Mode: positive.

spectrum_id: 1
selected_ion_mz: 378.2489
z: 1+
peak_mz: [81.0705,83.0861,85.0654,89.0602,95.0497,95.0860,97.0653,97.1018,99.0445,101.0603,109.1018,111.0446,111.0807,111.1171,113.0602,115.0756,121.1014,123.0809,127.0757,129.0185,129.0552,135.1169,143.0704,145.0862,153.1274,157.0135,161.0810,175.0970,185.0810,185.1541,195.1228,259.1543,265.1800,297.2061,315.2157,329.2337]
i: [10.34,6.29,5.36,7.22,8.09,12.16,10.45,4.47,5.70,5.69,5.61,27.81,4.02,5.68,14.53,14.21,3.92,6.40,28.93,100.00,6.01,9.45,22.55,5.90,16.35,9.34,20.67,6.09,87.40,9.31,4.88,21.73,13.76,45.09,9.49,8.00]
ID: [M+NH4]+ of C18H32O7; best candidate, uncertain: Tributyl citrate, CCCCOC(=O)CC(O)(CC(=O)OCCCC)C(=O)OCCCC. Likely class: Carboxylic acids and derivatives. Confidence 0.58. Eluted at 10.6 min.
Ranked candidates for C18H32O7 [M+NH4]+: Tributyl citrate, CCCCOC(=O)CC(O)(CC(=O)OCCCC)C(=O)OCCCC (0.58) | tris(2-methylpropyl) 2-hydroxypropane-1,2,3-tricarboxylate, CC(C)COC(=O)CC(O)(CC(=O)OCC(C)C)C(=O)OCC(C)C (0.10) | CCCCOC(=O)CC(O)(CC(=O)OCC(C)C)C(=O)OCC(C)C (0.04) | none of these (0.28)
Annotated peaks: m/z 81.0705 C6H9+ | m/z 83.0861 C6H11+ | m/z 85.0654 C5H9O+ | m/z 89.0602 C4H9O2+ | m/z 95.0497 C6H7O+ | m/z 95.0860 C7H11+ | m/z 97.0653 C6H9O+ | m/z 97.1018 C7H13+ | m/z 99.0445 C5H7O2+ | m/z 101.0603 C5H9O2+ | m/z 109.1018 C8H13+ | m/z 111.0446 C6H7O2+ | m/z 111.0807 C7H11O+ | m/z 111.1171 C8H15+ | m/z 113.0602 C6H9O2+ | m/z 115.0756 C6H11O2+ | m/z 123.0809 C8H11O+ | m/z 127.0757 C7H11O2+ | m/z 129.0185 C5H5O4+ | m/z 129.0552 C6H9O3+ | m/z 135.1169 C10H15+ | m/z 143.0704 C7H11O3+ | m/z 145.0862 C7H13O3+ | m/z 153.1274 C10H17O+ | m/z 157.0135 C6H5O5+ | m/z 161.0810 C7H13O4+ | m/z 175.0970 C8H15O4+ | m/z 185.0810 C9H13O4+ | m/z 185.1541 C11H21O2+ | m/z 195.1228 C8H19O5+ | m/z 259.1543 C13H23O5+ | m/z 265.1800 C16H25O3+ | m/z 297.2061 C17H29O4+ (loss of CH7NO3)

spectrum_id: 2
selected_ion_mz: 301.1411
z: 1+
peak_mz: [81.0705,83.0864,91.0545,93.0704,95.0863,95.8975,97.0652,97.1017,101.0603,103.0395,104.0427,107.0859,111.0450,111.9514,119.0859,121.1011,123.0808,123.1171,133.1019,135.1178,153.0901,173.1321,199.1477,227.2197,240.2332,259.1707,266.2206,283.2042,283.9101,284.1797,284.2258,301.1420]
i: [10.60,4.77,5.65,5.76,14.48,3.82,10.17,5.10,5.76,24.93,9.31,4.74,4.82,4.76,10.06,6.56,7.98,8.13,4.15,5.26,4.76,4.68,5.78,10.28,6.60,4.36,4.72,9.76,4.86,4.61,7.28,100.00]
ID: Tentative composition C16H22NaO4+. Confidence 0.63. Eluted at 10.6 min.
Annotated peaks: m/z 81.0705 C6H9+ | m/z 83.0864 C6H11+ | m/z 91.0545 C7H7+ | m/z 93.0704 C7H9+ | m/z 95.0863 C7H11+ | m/z 97.0652 C6H9O+ | m/z 97.1017 C7H13+ | m/z 101.0603 C5H9O2+ | m/z 103.0395 C4H7O3+ | m/z 107.0859 C8H11+ | m/z 111.0450 C6H7O2+ | m/z 119.0859 C9H11+ | m/z 121.1011 C9H13+ | m/z 123.0808 C8H11O+ | m/z 123.1171 C9H15+ | m/z 133.1019 C10H13+ | m/z 135.1178 C10H15+ | m/z 153.0901 C7H14NaO2+ | m/z 173.1321 C13H17+ | m/z 301.1420 precursor

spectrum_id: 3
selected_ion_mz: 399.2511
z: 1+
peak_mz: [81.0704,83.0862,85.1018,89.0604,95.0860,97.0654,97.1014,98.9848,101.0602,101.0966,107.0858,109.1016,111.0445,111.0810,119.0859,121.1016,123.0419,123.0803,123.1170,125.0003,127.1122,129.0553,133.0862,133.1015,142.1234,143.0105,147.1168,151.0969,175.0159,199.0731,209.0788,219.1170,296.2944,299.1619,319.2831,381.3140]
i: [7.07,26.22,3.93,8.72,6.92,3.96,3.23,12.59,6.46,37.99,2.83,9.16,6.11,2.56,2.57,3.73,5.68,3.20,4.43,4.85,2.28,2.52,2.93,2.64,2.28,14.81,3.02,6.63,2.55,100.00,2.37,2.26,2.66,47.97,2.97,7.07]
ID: [M+H]+ of C18H39O7P, probably Tri(butoxyethyl)phosphate, CCCCOCCOP(=O)(OCCOCCCC)OCCOCCCC. Likely class: Organic phosphoric acids and derivatives. Confidence 0.87. Eluted at 10.6 min.
Ranked candidates for C18H39O7P [M+H]+: Tri(butoxyethyl)phosphate, CCCCOCCOP(=O)(OCCOCCCC)OCCOCCCC (0.87) | none of these (0.13)
Annotated peaks: m/z 81.0704 C6H9+ | m/z 83.0862 C6H11+ | m/z 89.0604 C4H9O2+ | m/z 95.0860 C7H11+ | m/z 98.9848 H4O4P+ | m/z 101.0602 C5H9O2+ | m/z 101.0966 C6H13O+ | m/z 109.1016 C8H13+ | m/z 111.0445 C6H7O2+ | m/z 123.1170 C9H15+ | m/z 125.0003 C2H6O4P+ | m/z 143.0105 C2H8O5P+ | m/z 151.0969 C6H15O4+ | m/z 199.0731 C6H16O5P+ | m/z 299.1619 C12H28O6P+

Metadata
Instrument: Q Exactive
Run type: blank
Data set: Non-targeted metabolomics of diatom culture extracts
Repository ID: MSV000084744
